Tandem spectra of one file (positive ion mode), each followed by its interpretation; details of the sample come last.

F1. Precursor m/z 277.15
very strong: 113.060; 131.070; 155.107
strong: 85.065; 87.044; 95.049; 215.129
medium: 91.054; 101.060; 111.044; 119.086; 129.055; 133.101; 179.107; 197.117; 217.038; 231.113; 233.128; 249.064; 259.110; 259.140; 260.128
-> No formula scored well. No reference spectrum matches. Retention time: 1.5 min.

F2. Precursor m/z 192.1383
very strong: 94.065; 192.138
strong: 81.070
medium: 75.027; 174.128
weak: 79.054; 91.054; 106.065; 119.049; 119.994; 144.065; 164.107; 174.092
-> Low-mass fragments fit 174.128 C12H16N+, 94.065 C6H8N+, 81.070 C6H9+. No formula scored well. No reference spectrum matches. Retention time: 3.0 min.

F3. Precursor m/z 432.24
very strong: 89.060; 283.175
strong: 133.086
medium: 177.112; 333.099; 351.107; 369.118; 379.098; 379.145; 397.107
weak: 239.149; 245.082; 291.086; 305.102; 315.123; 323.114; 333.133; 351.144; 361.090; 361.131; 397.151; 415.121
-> Low-mass fragments fit 133.086 C6H13O3+, 89.060 C4H9O2+. Often a marker: 133.086 (polyethylene glycol unit), 89.060 (polyethylene glycol unit); isomers are possible. No formula scored well. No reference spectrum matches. Retention time: 3.1 min.

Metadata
Source given for the study: environmental samples
Acquired on: Q Exactive
Material: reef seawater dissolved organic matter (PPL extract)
Extract: solid-phase extraction (PPL)
Setting: coral reef, Moorea
Project: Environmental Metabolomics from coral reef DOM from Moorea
